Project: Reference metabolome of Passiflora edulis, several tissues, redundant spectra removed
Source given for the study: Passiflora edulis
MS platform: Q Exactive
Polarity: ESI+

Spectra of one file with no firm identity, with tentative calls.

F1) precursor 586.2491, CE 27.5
70.066;11
91.055;14 [C7H7+]
93.034;14 [C6H5O+]
106.042;31 [C7H6O+•]
121.065;35 [C8H9O+]
125.060;10 [C7H9O2+]
149.060;55 [C9H9O2+]
153.091;15 [C9H13O2+]
161.060;10 [C10H9O2+]
177.055;29 [C10H9O3+]
181.086;24 [C10H13O3+]
191.070;15 [C11H11O3+]
193.086;8 [C11H13O3+]
209.081;100 [C11H13O4+]
What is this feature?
[M+NH4]+ of C27H36O13; a weak lead is Citrusin B, COc1cc(C(O)C(CO)Oc2c(OC)cc(C=CCO)cc2OC)ccc1OC1OC(CO)C(O)C(O)C1O or something close to it.
Candidates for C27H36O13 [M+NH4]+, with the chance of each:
- 29% Citrusin B, COc1cc(C(O)C(CO)Oc2c(OC)cc(C=CCO)cc2OC)ccc1OC1OC(CO)C(O)C(O)C1O
- 11% Guaiacylglycerol beta-sinapyl ether 7-O-glucoside, COc1cc(C(OC2OC(CO)C(O)C(O)C2O)C(CO)Oc2c(OC)cc(C=CCO)cc2OC)ccc1O
- 3% COc1cc(C(O)C(CO)Oc2c(OC)cc(C=CCOC3OC(CO)C(O)C(O)C3O)cc2OC)ccc1O
- 57% none of these

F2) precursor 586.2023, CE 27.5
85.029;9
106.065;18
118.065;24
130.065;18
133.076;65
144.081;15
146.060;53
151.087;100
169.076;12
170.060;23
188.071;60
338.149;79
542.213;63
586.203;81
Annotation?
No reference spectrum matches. No confident formula. Mass differences fit CO2 to 542.213. Low-mass fragments fit 151.087 C8H11N2O+, 146.060 C9H8NO+, 144.081 C10H10N+, 133.076 C8H9N2+, 130.065 C9H8N+, 118.065 C8H8N+, 106.065 C7H8N+, 85.029 C4H5O2+. Possible markers: 130.065 (indole methylene).

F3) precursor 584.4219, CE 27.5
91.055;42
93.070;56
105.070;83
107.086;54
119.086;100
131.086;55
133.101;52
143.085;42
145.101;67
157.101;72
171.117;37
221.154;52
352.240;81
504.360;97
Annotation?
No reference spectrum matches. Tentative formulas, best first: C36H59NO3P+ (92% of fragment height). Low-mass fragments fit 171.117 C13H15+, 157.101 C12H13+, 145.101 C11H13+, 133.101 C10H13+, 131.086 C10H11+, 119.086 C9H11+, 107.086 C8H11+, 105.070 C8H9+, 93.070 C7H9+.

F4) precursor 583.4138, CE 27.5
93.070;31 [C7H9+]
95.086;48 [C7H11+]
98.984;38
105.070;40 [C8H9+]
119.085;37 [C9H11+]
121.101;36 [C9H13+]
151.075;35 [C9H11O2+]
155.010;44
157.101;33 [C12H13+]
165.091;49 [C10H13O2+]
203.143;34 [C14H19O+]
221.153;81 [C14H21O2+]
565.403;32
583.416;100 [C40H55O3+ (precursor)]
Best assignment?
Tentative composition C40H55O3+. This spectrum alone may not be enough to confirm it.

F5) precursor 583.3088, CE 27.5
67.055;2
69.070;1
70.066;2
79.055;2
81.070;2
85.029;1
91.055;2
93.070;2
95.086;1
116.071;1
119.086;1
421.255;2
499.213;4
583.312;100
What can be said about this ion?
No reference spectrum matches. No confident formula. Low-mass fragments fit 119.086 C9H11+, 116.071 C5H10NO2+, 95.086 C7H11+, 93.070 C7H9+, 91.055 C7H7+, 85.029 C4H5O2+, 81.070 C6H9+, 79.055 C6H7+, 69.070 C5H9+, 67.055 C5H7+. Possible markers: 91.055 (benzyl or tropylium).

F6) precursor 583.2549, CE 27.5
216.101;3 [C13H14NO2+]
230.117;3 [C14H16NO2+]
251.118;4 [C16H15N2O+]
280.144;8
304.118;13 [C16H18NO5+]
319.130;4 [C16H19N2O5+]
343.129;3 [C18H19N2O5+]
356.174;3 [C20H24N2O4+•]
374.150;5 [C22H20N3O3+]
387.159;3 [C25H23O4+ loss of C8H12N4O2]
402.181;10 [C24H24N3O3+ loss of C9H11NO3]
481.223;3 [C26H31N3O6+•]
568.232;5 [C32H32N4O6+•]
583.254;100 [C33H35N4O6+ (precursor)]
Identity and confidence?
Tentative composition C33H35N4O6+.

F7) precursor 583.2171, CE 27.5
65.039;24 [C5H5+]
110.037;22 [C6H6O2+•]
111.044;32 [C6H7O2+]
121.029;17 [C7H5O2+]
125.060;24 [C7H9O2+]
137.060;18 [C8H9O2+]
151.039;40 [C8H7O3+]
153.055;100 [C8H9O3+]
167.070;13 [C9H11O3+]
247.097;13 [C14H15O4+]
253.086;12 [C16H13O3+]
325.107;53 [C19H17O5+]
339.123;27 [C20H19O5+]
357.133;58 [C20H21O6+]
Identity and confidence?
Tentative composition C31H35O11+.

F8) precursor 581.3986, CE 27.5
95.086;30 [C7H11+]
97.065;36 [C6H9O+]
105.070;39 [C8H9+]
107.085;39 [C8H11+]
119.086;36 [C9H11+]
129.070;31 [C10H9+]
143.086;32 [C11H11+]
145.101;41 [C11H13+]
157.102;50 [C12H13+]
169.101;24 [C13H13+]
171.117;24 [C13H15+]
195.117;27 [C15H15+]
209.132;27 [C16H17+]
581.399;100 [C40H53O3+ (precursor)]
Annotation?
Tentative composition C40H53O3+.

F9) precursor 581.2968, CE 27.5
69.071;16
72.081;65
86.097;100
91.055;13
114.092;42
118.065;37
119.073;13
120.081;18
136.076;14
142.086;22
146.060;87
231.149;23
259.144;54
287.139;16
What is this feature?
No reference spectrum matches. No confident formula. Low-mass fragments fit 146.060 C9H8NO+, 142.086 C7H12NO2+, 136.076 C8H10NO+, 120.081 C8H10N+, 118.065 C8H8N+, 114.092 C6H12NO+, 91.055 C7H7+, 86.097 C5H12N+. Possible markers: 120.081 (phenylalanine immonium), 86.097 (leucine or isoleucine immonium).

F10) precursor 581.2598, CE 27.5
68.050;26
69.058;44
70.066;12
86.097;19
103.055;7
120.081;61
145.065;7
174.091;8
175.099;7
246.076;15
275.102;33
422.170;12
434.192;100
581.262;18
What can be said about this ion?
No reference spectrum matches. No confident formula. Low-mass fragments fit 174.091 C11H12NO+, 145.065 C10H9O+, 120.081 C8H10N+, 103.055 C8H7+, 86.097 C5H12N+. Possible markers: 120.081 (phenylalanine immonium).

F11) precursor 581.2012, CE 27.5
65.039;18 [C5H5+]
110.036;17 [C6H6O2+•]
111.044;25 [C6H7O2+]
121.029;17 [C7H5O2+]
125.060;22 [C7H9O2+]
151.039;53 [C8H7O3+]
153.055;85 [C8H9O3+]
245.081;11 [C14H13O4+]
252.078;19 [C16H12O3+•]
267.102;9 [C17H15O3+]
295.096;19
323.091;79 [C19H15O5+]
355.117;100 [C20H19O6+]
367.118;13 [C21H19O6+]
Best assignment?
Tentative composition C31H33O11+.

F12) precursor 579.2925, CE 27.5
67.055;47 [C5H7+]
69.071;12 [C5H9+]
79.055;14 [C6H7+]
81.034;11 [C5H5O+]
81.070;47 [C6H9+]
93.070;14 [C7H9+]
95.086;41 [C7H11+]
98.985;100 [H4O4P+]
109.101;18 [C8H13+]
155.010;93 [C3H8O5P+]
245.226;13 [C18H29+]
263.237;25 [C18H31O+]
317.063;12
337.273;59
What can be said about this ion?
Tentative composition C27H48O11P+.

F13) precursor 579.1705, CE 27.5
71.050;38 [C4H7O+]
85.029;45 [C4H5O2+]
279.065;31
283.060;84 [C16H11O5+]
291.065;19 [C18H11O4+]
309.075;56 [C18H13O5+]
313.070;100
321.075;25 [C19H13O5+]
337.070;41 [C19H13O6+]
363.086;26
367.082;26 [C20H15O7+]
415.102;34 [C21H19O9+ loss of C6H12O5]
433.112;40
441.119;26 [C23H21O9+ loss of C4H10O5]
What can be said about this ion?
The ion is C27H31O14+.

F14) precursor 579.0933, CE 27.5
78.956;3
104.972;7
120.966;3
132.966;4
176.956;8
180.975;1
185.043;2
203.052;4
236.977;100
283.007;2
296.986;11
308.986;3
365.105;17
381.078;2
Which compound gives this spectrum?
Likely inorganic or metal-containing ion.

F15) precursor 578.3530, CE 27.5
67.055;20 [C5H7+]
79.055;23 [C6H7+]
81.070;60 [C6H9+]
91.055;19 [C7H7+]
93.070;22 [C7H9+]
95.086;20 [C7H11+]
105.070;20 [C8H9+]
107.086;14 [C8H11+]
109.065;27 [C7H9O+]
119.086;18 [C9H11+]
275.200;64 [C18H27O2+]
349.237;100
367.247;17
381.263;22 [C22H37O5+ loss of C6H15NO6]
What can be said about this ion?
Ion C28H52NO11+, likely [M+NH4]+ of C28H48O11; structure open.
